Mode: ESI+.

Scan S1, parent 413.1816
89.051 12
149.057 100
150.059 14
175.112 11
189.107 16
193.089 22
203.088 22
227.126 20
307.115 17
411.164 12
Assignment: Best ion formula, uncertain: C20H29O9+. This scan alone may not settle the call. Much of the strong signal is not assigned to this ion. Observed at 3.5 min.

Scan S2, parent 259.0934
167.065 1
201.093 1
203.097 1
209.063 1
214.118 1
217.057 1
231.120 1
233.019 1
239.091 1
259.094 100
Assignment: Best ion formula, uncertain: C13H16NaO4+. This scan alone may not settle the call. Observed at 3.5 min.

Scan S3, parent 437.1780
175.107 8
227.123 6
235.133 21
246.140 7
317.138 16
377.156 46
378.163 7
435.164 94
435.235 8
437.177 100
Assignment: Likely formula C20H30O9 ([M+Na]+, ion C20H30NaO9+). Observed at 3.5 min.

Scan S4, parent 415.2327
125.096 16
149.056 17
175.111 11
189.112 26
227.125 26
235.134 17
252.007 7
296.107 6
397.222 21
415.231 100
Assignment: The ion is C21H35O8+. Another ion of the same compound would help confirm this. Observed at 3.5 min.

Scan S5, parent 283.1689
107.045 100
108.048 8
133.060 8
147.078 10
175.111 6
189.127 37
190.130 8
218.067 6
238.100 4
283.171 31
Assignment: Best ion formula, uncertain: C19H23O2+. This scan alone may not settle the call. Much of the strong signal is not assigned to this ion. Observed at 3.5 min.

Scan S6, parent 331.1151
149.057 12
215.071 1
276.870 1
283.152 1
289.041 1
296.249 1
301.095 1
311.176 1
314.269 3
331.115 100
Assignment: The ion is C18H19O6+. This scan alone may not settle the call. Observed at 3.5 min.

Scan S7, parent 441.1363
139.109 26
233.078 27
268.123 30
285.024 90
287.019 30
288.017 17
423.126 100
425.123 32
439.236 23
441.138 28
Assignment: Mass differences fit H2O to 423.126. Formula: undetermined. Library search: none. Observed at 3.5 min.

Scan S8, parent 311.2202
149.056 13
197.029 15
209.115 14 C12H17O3+
275.162 15
275.202 20 C18H27O2+ (2 H2O lost)
291.196 18
292.096 12
293.211 100 C18H29O3+ (H2O lost)
294.208 15
311.222 45 C18H31O4+ (precursor)
Assignment: Best ion formula, uncertain: C18H31O4+. Observed at 3.5 min.

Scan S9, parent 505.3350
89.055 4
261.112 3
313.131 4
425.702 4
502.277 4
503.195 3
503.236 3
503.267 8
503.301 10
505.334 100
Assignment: The ion is C24H50NaO9+. Another ion of the same compound would help confirm this. Observed at 3.6 min.

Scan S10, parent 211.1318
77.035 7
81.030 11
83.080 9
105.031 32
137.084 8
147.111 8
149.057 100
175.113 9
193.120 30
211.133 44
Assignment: The ion is C12H19O3+. This scan alone may not settle the call. Much of the strong signal is not assigned to this ion. Observed at 3.6 min.

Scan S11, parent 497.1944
117.068 31
124.078 38
175.108 27 C10H16NaO+
261.107 82 C13H18NaO4+
312.220 26
377.161 68 C20H25O7+
437.176 100 C20H30NaO9+ (C2H4O2 lost)
460.653 26
486.263 28
495.185 32
Assignment: Best ion formula, uncertain: C22H34NaO11+. This scan alone may not settle the call. Observed at 3.6 min.

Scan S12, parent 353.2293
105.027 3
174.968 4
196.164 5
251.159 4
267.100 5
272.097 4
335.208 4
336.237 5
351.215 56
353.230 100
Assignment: Best ion formula, uncertain: C20H33O5+. Another ion of the same compound would help confirm this. Observed at 3.6 min.

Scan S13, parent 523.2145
117.065 4
133.081 4
201.125 4
343.153 5 C18H24NaO5+
403.176 6 C22H27O7+
463.191 21 C22H32NaO9+ (C2H4O2 lost)
520.298 5
521.267 5
521.334 6
523.214 100 C24H36NaO11+ (precursor)
Assignment: Best ion formula, uncertain: C24H36NaO11+. This scan alone may not settle the call. Observed at 3.6 min.

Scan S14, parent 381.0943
149.058 4
175.144 5
233.077 38 C11H14NaO4+
234.084 6
240.155 4
361.237 5
364.221 4
379.110 4
379.222 9
381.093 100 C19H18NaO7+ (precursor)
Assignment: Best ion formula, uncertain: C19H18NaO7+. Observed at 3.6 min.

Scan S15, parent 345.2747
105.026 8
109.102 5 C8H13+
152.116 4
163.075 29 C10H11O2+
207.100 5
226.215 100 C14H28NO+
227.207 6
263.197 5
291.201 5
345.272 42 C18H37N2O4+ (precursor)
Assignment: Best ion formula, uncertain: C18H37N2O4+. This scan alone may not settle the call. Observed at 3.6 min.
Candidates for C18H36N2O4 [M+H]+, with the chance of each: CCCCCCCCCCCC(=O)NCCN(CCO)CC(=O)O, p=30% | not listed, p=70%

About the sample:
Sample origin: Homo sapiens
Acquired on: maXis
Clinical group: healthy
Material: skin
Project: DrugMetabolism
